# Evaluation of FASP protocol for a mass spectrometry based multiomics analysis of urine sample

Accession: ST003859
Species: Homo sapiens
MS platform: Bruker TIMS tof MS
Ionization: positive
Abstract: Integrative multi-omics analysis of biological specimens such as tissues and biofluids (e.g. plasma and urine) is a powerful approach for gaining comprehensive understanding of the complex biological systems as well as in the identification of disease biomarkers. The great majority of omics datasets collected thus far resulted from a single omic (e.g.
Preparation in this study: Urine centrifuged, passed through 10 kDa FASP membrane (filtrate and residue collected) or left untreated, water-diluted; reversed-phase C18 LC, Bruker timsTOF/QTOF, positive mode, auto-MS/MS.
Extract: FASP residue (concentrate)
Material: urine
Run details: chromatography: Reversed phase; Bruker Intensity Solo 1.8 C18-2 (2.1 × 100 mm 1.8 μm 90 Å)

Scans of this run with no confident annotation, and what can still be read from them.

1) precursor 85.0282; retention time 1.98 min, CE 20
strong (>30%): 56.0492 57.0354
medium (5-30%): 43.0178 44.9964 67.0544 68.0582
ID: Ion formula C4H5O2+; adduct and structure open. Possibly formed in the source. Some main peaks are unassigned, so the spectrum may be mixed.

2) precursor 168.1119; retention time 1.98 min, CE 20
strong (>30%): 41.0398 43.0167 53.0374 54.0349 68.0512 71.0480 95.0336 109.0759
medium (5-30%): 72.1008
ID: Tentative composition C8H14N3O+. A better scan would help confirm this.

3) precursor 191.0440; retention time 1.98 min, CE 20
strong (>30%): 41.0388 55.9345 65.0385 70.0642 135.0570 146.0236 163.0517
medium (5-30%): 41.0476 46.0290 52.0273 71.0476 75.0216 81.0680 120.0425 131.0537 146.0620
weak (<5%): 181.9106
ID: Tentative composition C9H7N2O3+. A better scan would help confirm this.

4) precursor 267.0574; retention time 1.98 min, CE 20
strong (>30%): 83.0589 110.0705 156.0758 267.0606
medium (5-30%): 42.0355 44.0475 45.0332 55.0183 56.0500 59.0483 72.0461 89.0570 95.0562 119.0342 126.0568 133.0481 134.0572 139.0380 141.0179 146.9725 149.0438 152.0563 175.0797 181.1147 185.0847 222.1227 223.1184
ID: Ion formula C9H12N2NaO6+; adduct and structure open. This ion alone may not settle the call.

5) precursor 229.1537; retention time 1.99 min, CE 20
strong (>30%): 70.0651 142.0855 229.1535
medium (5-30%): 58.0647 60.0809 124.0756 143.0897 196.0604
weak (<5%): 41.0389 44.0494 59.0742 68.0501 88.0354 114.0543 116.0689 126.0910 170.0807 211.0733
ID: Tentatively Tmap, CC(C(=O)N1CCCC1C(=O)[O-])[N+](C)(C)C (C11H21N2O3, [M]+). Class: Carboxylic acids and derivatives. Estimated probability 0.69.
Candidates for C11H20N2O3 [M]+, with the chance of each: Tmap, CC(C(=O)N1CCCC1C(=O)[O-])[N+](C)(C)C (0.69); not listed (0.31)
Fragment ions: 229.1535: C11H21N2O3+ precursor; 170.0807: C8H12NO3+ (loss of C3H9N); 142.0855: C7H12NO2+ (loss of C4H9NO); 124.0756: C7H10NO+; 114.0543: C5H8NO2+; 70.0651: C4H8N+; 60.0809: C3H10N+; 58.0647: C3H8N+; 44.0494: C2H6N+

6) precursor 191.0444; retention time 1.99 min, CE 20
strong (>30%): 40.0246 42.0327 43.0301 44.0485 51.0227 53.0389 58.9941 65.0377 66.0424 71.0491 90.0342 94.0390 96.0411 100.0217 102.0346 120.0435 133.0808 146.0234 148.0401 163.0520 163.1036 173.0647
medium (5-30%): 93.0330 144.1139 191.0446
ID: Tentative composition C9H7N2O3+.

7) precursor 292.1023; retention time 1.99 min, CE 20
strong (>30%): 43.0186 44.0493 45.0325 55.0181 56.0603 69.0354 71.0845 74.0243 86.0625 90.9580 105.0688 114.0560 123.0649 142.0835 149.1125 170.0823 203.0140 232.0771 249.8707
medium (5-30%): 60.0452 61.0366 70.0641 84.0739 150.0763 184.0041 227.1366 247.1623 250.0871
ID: Tentative composition C11H18NO8+. A better scan would help confirm this.

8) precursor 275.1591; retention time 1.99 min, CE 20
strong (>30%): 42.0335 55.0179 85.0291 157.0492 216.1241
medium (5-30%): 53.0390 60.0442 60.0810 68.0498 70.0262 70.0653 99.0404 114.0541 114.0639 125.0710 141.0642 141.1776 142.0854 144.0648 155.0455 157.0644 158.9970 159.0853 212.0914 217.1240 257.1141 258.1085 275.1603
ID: Fragments with one fitting formula: 157.0492 C7H9O4+, 144.0648 C6H10NO3+, 142.0854 C7H12NO2+, 125.0710 C6H9N2O+, 114.0541 C5H8NO2+, 70.0653 C4H8N+, 68.0498 C4H6N+, 60.0810 C3H10N+, 60.0442 C2H6NO+, 55.0179 C3H3O+, 42.0335 C2H4N+.

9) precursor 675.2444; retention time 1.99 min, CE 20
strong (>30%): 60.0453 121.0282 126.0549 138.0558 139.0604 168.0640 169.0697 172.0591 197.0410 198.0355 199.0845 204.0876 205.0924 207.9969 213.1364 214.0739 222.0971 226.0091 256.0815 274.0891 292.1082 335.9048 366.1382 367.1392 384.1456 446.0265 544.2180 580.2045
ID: Likely 6'-SLN, CC(=O)NC1C(O)OC(CO)C(OC2OC(COC3(C(=O)O)CC(O)C(NC(C)=O)C(C(O)C(O)CO)O3)C(O)C(O)C2O)C1O or a close isomer (C25H42N2O19, [M+H]+). Class: Organooxygen compounds. Estimated probability 0.90.
Candidates for C25H42N2O19 [M+H]+, with the chance of each: 6'-SLN, CC(=O)NC1C(O)OC(CO)C(OC2OC(COC3(C(=O)O)CC(O)C(NC(C)=O)C(C(O)C(O)CO)O3)C(O)C(O)C2O)C1O (0.22); Adgggg, CC(=O)NC1C(O)CC(OC2C(O)C(CO)OC(OC3C(O)C(CO)OC(O)C3NC(C)=O)C2O)(C(=O)O)OC1C(O)C(O)CO (0.06); CC(=O)NC1C(O)CC(OCC2OC(OC3C(O)C(CO)OC(O)C3NC(C)=O)C(O)C(O)C2O)(C(=O)O)OC1C(O)C(O)CO (0.03); not listed (0.69)
Fragment ions: 580.2045: C20H38NO18+ (loss of C5H5NO); 446.0265: C11H14N2O17+•; 366.1382: C14H24NO10+; 292.1082: C19H16O3+•; 256.0815: C11H14NO6+; 226.0091: C9H6O7+•; 222.0971: C8H16NO6+; 204.0876: C11H12N2O2+•; 172.0591: C7H10NO4+; 169.0697: C5H13O6+; 168.0640: C8H10NO3+; 139.0604: C4H11O5+; 126.0549: C6H8NO2+; 121.0282: C7H5O2+

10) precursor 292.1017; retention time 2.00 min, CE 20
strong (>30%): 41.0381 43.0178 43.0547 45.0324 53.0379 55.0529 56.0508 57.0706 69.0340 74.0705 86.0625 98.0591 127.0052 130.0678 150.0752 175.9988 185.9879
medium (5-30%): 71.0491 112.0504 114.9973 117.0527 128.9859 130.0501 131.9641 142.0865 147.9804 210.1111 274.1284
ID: Mass differences fit C6H10O5 to 130.0501. Fragments with one fitting formula: 112.0504 C4H6N3O+, 74.0705 C2H8N3+, 71.0491 C4H7O+, 53.0379 C4H5+, 43.0547 C3H7+, 43.0178 C2H3O+, 41.0381 C3H5+.

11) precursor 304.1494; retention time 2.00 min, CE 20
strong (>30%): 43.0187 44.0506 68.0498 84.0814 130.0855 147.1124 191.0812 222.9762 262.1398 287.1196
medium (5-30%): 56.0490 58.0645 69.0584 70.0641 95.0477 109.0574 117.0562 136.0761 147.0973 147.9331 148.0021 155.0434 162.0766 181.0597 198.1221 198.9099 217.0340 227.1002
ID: Tentative composition C12H22N3O6+. Class: Carboxylic acids and derivatives. Estimated probability 0.56.
Candidates for C12H21N3O6 [M+H]+, with the chance of each: NOTA, O=C(O)CN1CCN(CC(=O)O)CCN(CC(=O)O)CC1 (0.38); not listed (0.62)
Fragment ions: 198.1221: C9H16N3O2+; 191.0812: C10H11N2O2+; 147.1124: C6H15N2O2+; 136.0761: C8H10NO+; 130.0855: C6H12NO2+; 117.0562: C8H7N+•; 95.0477: C4H5N3+•; 84.0814: C5H10N+; 70.0641: C4H8N+; 68.0498: C4H6N+; 58.0645: C3H8N+; 56.0490: C3H6N+; 43.0187: C2H3O+

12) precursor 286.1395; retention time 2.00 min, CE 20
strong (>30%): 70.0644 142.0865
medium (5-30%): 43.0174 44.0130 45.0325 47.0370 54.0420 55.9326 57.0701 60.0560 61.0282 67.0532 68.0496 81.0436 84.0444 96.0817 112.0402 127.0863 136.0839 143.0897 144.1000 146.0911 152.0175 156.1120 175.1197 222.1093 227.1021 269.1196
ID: Ion C12H20N3O5+, likely [M+H]+ of C12H19N3O5; structure open. A better scan would help confirm this. Estimated probability 0.74.
Candidates for C12H19N3O5 [M+H]+, with the chance of each: CC(=O)NCCc1cn(C2OC(CO)C(O)C2O)cn1 (in silico) (0.12); not listed (0.88)
Fragment ions: 227.1021: C10H15N2O4+ (loss of C2H5NO); 156.1120: C7H14N3O+; 146.0911: C5H12N3O2+; 142.0865: C7H12NO2+; 127.0863: C6H11N2O+; 84.0444: C4H6NO+; 81.0436: C4H5N2+; 70.0644: C4H8N+; 68.0496: C4H6N+; 67.0532: C5H7+; 61.0282: C2H5O2+; 57.0701: C4H9+; 45.0325: C2H5O+; 44.0130: CH2NO+; 43.0174: C2H3O+

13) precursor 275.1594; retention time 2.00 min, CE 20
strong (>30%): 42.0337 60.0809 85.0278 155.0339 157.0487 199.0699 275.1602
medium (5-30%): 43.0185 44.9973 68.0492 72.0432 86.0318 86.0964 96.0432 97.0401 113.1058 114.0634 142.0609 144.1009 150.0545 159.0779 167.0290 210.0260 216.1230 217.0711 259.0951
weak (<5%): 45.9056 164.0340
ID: Fragments with one fitting formula: 86.0964 C5H12N+, 85.0278 C4H5O2+, 68.0492 C4H6N+, 60.0809 C3H10N+, 42.0337 C2H4N+.

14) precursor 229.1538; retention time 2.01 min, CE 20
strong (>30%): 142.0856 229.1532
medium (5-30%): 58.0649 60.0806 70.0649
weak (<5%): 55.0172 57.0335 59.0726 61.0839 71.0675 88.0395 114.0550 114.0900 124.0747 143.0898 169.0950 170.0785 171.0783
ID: Tentatively Tmap, CC(C(=O)N1CCCC1C(=O)[O-])[N+](C)(C)C (C11H21N2O3, [M]+). Class: Carboxylic acids and derivatives. Estimated probability 0.69.
Candidates for C11H20N2O3 [M]+, with the chance of each: Tmap, CC(C(=O)N1CCCC1C(=O)[O-])[N+](C)(C)C (0.69); not listed (0.31)
Fragment ions: 229.1532: C11H21N2O3+ precursor; 142.0856: C7H12NO2+ (loss of C4H9NO); 124.0747: C7H10NO+; 114.0900: C6H12NO+; 114.0550: C5H8NO2+; 70.0649: C4H8N+; 60.0806: C3H10N+; 58.0649: C3H8N+; 57.0335: C3H5O+

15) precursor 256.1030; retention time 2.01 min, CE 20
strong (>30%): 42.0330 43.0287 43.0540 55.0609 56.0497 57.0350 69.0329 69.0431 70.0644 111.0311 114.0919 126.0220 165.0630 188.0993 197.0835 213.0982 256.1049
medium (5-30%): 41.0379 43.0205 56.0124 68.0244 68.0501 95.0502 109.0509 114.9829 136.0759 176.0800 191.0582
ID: Mass differences fit HNCO to 213.0982. Fragments with one fitting formula: 70.0644 C4H8N+, 68.0244 C2H2N3+, 56.0497 C3H6N+, 56.0124 C2H2NO+, 43.0540 C3H7+, 42.0330 C2H4N+, 41.0379 C3H5+.

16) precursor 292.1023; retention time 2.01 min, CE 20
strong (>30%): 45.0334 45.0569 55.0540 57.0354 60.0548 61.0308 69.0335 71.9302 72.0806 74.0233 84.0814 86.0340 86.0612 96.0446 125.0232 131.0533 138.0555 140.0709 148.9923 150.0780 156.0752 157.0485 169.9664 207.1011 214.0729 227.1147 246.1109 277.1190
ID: Tentative composition C11H18NO8+. A better scan would help confirm this.

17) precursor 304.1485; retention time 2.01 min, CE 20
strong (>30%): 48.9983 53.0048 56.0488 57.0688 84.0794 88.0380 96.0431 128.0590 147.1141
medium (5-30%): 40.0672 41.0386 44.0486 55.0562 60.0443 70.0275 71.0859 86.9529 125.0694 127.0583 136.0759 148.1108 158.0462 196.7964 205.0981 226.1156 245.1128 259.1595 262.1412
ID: Tentative composition C12H22N3O6+. A better scan would help confirm this.

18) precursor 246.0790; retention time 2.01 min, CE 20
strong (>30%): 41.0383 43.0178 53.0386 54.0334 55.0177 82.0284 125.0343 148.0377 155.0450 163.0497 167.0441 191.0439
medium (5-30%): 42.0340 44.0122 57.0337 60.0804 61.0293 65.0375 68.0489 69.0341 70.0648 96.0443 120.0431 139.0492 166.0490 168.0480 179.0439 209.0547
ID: Ion C9H13N2O6+, likely [M+H]+ of C9H12N2O6; structure open. The selected precursor is its M+1 isotope peak. Estimated probability 0.78.

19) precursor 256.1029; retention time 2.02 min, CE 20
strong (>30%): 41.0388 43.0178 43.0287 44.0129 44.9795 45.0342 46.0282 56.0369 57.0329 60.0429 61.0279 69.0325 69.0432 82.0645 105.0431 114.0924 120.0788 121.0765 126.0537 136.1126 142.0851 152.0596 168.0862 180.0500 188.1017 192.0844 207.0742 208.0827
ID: Fragments with one fitting formula: 61.0279 C2H5O2+, 57.0329 C3H5O+, 43.0178 C2H3O+, 41.0388 C3H5+.
